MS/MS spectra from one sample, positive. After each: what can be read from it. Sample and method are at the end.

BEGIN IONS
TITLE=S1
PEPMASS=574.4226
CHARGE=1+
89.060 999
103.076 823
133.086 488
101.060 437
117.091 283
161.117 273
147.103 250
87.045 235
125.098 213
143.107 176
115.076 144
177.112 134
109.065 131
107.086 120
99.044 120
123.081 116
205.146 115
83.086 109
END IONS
Fragments with one fitting formula: 161.117 C8H17O3+, 143.107 C8H15O2+, 123.081 C8H11O+, 117.091 C6H13O2+, 115.076 C6H11O2+, 109.065 C7H9O+, 107.086 C8H11+, 103.076 C5H11O2+, 101.060 C5H9O2+, 99.044 C5H7O2+, 89.060 C4H9O2+, 87.045 C4H7O2+, 83.086 C6H11+. Possible markers: 89.060 (polyethylene glycol unit). RT = 3.6 min

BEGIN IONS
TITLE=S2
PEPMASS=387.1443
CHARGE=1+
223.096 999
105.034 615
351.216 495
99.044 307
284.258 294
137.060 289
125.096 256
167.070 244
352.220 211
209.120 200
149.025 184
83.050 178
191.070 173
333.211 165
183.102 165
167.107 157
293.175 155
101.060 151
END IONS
Composition C21H23O7+; not identified further. This scan alone may not settle the call. (p = 0.98). RT = 3.7 min.
Peak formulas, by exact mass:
- 83.050 C5H7O+
- 99.044 C5H7O2+
- 101.060 C5H9O2+
- 105.034 C7H5O+
- 125.096 C8H13O+
- 137.060 C8H9O2+
- 167.070 C9H11O3+
- 167.107 C10H15O2+
- 183.102 C10H15O3+
- 191.070 C11H11O3+
- 223.096 C12H15O4+

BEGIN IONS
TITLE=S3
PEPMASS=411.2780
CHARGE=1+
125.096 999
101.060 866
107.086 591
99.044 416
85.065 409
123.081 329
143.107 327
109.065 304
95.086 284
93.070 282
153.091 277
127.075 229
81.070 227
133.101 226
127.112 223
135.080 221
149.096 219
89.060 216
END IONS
Fragments with one fitting formula: 149.096 C10H13O+, 143.107 C8H15O2+, 135.080 C9H11O+, 127.112 C8H15O+, 127.075 C7H11O2+, 125.096 C8H13O+, 123.081 C8H11O+, 109.065 C7H9O+, 107.086 C8H11+, 101.060 C5H9O2+, 99.044 C5H7O2+, 95.086 C7H11+, 93.070 C7H9+, 89.060 C4H9O2+, 85.065 C5H9O+, 81.070 C6H9+. Possible markers: 89.060 (polyethylene glycol unit). RT = 3.7 min

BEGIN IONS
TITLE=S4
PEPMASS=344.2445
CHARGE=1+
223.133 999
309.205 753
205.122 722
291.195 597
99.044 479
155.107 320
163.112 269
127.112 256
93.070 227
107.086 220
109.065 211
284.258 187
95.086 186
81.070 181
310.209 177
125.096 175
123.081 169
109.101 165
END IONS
Likely formula C18H30O5 ([M+NH4]+, ion C18H34NO5+). (p = 0.90). RT = 3.7 min.
Peak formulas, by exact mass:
- 81.070 C6H9+
- 93.070 C7H9+
- 95.086 C7H11+
- 99.044 C5H7O2+
- 107.086 C8H11+
- 109.065 C7H9O+
- 109.101 C8H13+
- 123.081 C8H11O+
- 125.096 C8H13O+
- 127.112 C8H15O+
- 155.107 C9H15O2+
- 163.112 C11H15O+
- 291.195 C18H27O3+ loss of 2 H2O + NH3
- 309.205 C18H29O4+ loss of H2O + NH3

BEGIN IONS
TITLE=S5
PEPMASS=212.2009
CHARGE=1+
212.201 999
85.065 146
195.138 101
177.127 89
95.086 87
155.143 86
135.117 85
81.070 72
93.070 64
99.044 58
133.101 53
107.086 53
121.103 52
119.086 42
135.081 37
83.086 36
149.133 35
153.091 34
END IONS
Likely formula C13H25NO ([M+H]+, ion C13H26NO+). (p = 0.74). RT = 3.7 min.
Peak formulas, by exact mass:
- 81.070 C6H9+
- 83.086 C6H11+
- 85.065 C5H9O+
- 93.070 C7H9+
- 95.086 C7H11+
- 107.086 C8H11+
- 135.117 C10H15+ loss of C3H11NO
- 149.133 C11H17+ loss of C2H9NO
- 155.143 C10H19O+ loss of C3H7N
- 212.201 C13H26NO+ precursor

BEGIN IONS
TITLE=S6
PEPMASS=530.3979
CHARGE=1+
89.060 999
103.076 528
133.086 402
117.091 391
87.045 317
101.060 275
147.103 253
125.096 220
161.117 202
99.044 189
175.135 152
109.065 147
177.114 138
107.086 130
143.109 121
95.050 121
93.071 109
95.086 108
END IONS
Fragments with one fitting formula: 161.117 C8H17O3+, 125.096 C8H13O+, 117.091 C6H13O2+, 109.065 C7H9O+, 107.086 C8H11+, 103.076 C5H11O2+, 101.060 C5H9O2+, 99.044 C5H7O2+, 95.086 C7H11+, 95.050 C6H7O+, 89.060 C4H9O2+, 87.045 C4H7O2+. Possible markers: 89.060 (polyethylene glycol unit). RT = 3.7 min

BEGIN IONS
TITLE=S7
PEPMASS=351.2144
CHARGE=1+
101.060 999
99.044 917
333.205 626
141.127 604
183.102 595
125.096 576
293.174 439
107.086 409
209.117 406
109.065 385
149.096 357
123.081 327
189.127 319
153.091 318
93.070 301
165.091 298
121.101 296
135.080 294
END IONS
Formula candidates: C18H32NaO5+ (96% of fragment height). Mass differences fit H2O to 333.205. Fragments with one fitting formula: 141.127 C9H17O+, 135.080 C9H11O+, 125.096 C8H13O+, 123.081 C8H11O+, 121.101 C9H13+, 109.065 C7H9O+, 107.086 C8H11+, 101.060 C5H9O2+, 99.044 C5H7O2+, 93.070 C7H9+. RT = 3.7 min

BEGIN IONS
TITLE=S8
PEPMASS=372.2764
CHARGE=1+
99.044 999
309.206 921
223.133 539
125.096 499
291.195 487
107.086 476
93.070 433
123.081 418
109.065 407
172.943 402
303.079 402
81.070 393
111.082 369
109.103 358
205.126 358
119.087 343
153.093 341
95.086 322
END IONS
Likely formula C20H34O5 ([M+NH4]+, ion C20H38NO5+). This scan alone may not settle the call. (p = 0.70). RT = 3.7 min.
Peak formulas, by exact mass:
- 81.070 C6H9+
- 93.070 C7H9+
- 95.086 C7H11+
- 99.044 C5H7O2+
- 107.086 C8H11+
- 109.065 C7H9O+
- 123.081 C8H11O+
- 125.096 C8H13O+
- 291.195 C18H27O3+ loss of C2H11NO2
- 309.206 C18H29O4+ loss of C2H9NO

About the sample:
Listed for the study as a whole: Homo sapiens, environmental samples
Acquired on: Orbitrap (Q-Exactive)
Study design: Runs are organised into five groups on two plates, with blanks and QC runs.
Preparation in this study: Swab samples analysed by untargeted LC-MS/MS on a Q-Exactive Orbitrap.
Material: swab
